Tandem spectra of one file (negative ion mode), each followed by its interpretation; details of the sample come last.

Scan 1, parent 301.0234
**Top, > 60 %** 80.9657 [HO3S-]
**Low, ≤ 5 %** 145.9706; 74.3921; 69.7495
-> Best ion formula, uncertain: C8H13O10S-. This scan alone may not settle the call. (p = 0.80). Retention 8.0 min. Collision energy 53.

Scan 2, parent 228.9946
**Top, > 60 %** 68.9959 [CF3-]
**Mid, 5–25 %** 112.9872
**Low, ≤ 5 %** 182.9899
-> Best ion formula, uncertain: C4H3F6O4-. (p = 0.84). Retention 8.1 min. Collision energy 53.

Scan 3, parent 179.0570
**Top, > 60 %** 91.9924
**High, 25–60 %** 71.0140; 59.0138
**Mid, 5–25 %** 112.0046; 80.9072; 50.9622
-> Low-mass fragments fit 71.0140 C3H3O2-, 59.0138 C2H3O2-. Retention 8.2 min. Collision energy 53.

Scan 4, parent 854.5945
**Top, > 60 %** 78.9594 [O3P-]
**High, 25–60 %** 795.5823
**Mid, 5–25 %** 283.2648 [C18H35O2-]; 218.7585; 140.8160; 91.9895
-> Likely formula C46H84NO8P ([M+HCOO]-, ion C47H85NO10P-). This scan alone may not settle the call. (p = 0.71). Retention 8.2 min. Collision energy 53.

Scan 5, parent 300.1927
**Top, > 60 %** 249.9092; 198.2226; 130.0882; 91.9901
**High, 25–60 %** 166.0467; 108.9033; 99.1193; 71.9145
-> Composition C14H26N3O4-; not identified further. This scan alone may not settle the call. Much of the strong signal is not assigned to this ion. Retention 8.2 min. Collision energy 53.

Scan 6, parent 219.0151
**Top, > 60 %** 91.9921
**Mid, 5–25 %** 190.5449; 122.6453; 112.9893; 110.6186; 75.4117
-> Best ion formula, uncertain: C7H7O8-. This scan alone may not settle the call. Much of the strong signal is not assigned to this ion. Retention 8.2 min. Collision energy 53.

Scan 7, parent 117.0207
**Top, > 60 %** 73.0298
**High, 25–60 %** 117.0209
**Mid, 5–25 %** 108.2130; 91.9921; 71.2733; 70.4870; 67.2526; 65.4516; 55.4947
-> Best ion formula, uncertain: C5HN4-. Another ion of the same compound would help confirm this. Retention 8.3 min. Collision energy 53.

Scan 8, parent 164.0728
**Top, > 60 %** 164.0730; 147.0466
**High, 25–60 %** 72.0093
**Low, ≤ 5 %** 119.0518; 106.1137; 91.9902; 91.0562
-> Losses from the precursor: NH3 to 147.0466. Low-mass fragments fit 72.0093 C2H2NO2-. Retention 8.3 min. Collision energy 53.

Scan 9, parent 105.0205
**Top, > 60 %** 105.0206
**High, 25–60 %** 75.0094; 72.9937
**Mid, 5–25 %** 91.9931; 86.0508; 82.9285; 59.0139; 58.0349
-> Losses from the precursor: CH2O to 75.0094, CH4O to 72.9937. Low-mass fragments fit 59.0139 C2H3O2-. Retention 8.3 min. Collision energy 53.

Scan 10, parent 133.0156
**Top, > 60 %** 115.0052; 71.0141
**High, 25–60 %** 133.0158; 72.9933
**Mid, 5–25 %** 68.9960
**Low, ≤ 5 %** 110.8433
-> Best ion formula, uncertain: C5HN4O-. This scan alone may not settle the call. Retention 8.3 min. Collision energy 53.

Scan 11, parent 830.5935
**Top, > 60 %** 78.9594 [O3P-]
**High, 25–60 %** 830.6028
**Mid, 5–25 %** 780.3641; 770.5811; 369.2706; 283.2646 [C18H35O2-]; 279.2336 [C18H31O2-]; 61.8933
**Low, ≤ 5 %** 248.9186; 66.9421
-> A weak lead: PC 36:2, C44H84NO8P, [M+HCOO]-. (p = 0.54). Retention 8.4 min. Collision energy 53.

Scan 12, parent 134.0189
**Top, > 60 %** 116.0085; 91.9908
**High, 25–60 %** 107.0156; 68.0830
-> Best ion formula, uncertain: C5HN4O-. What was isolated is the M+1 isotope of that ion. Retention 8.4 min. Collision energy 53.

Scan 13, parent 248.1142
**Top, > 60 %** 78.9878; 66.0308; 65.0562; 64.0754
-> Composition C10H18NO6-; not identified further. This scan alone may not settle the call. Much of the strong signal is not assigned to this ion. Retention 8.4 min. Collision energy 53.

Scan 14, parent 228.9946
**Top, > 60 %** 68.9959 [CF3-]
**Mid, 5–25 %** 182.9897 [C3HF6O2-]; 112.9872
-> Best ion formula, uncertain: C4H3F6O4-. (p = 0.84). Retention 8.5 min. Collision energy 53.

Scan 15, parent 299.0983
**Top, > 60 %** 91.9902
**High, 25–60 %** 280.0532; 195.1319; 59.0138 [C2H3O2-]
-> Best ion formula, uncertain: C10H19O10-. (p = 0.77). Retention 8.6 min. Collision energy 53.

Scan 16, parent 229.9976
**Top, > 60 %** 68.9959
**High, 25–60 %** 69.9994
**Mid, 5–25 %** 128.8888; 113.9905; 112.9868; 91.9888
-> Best ion formula, uncertain: C4H3F6O4-. What was isolated is the M+1 isotope of that ion. (p = 0.81). Retention 8.6 min. Collision energy 53.

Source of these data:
Sample origin: Mus musculus
Acquired on: Thermo Q Exactive Orbitrap
Treatment: vehicle (saline)
Material: duodenum intestinal content
Time: 4 h after injection
Sample metadata: treatment group: Vehicle; chromatography: HILIC; Merck SeQuant ZIC-HILIC (150 x 2.1 mm, 5 µm); sample source: Intestinal content
Title: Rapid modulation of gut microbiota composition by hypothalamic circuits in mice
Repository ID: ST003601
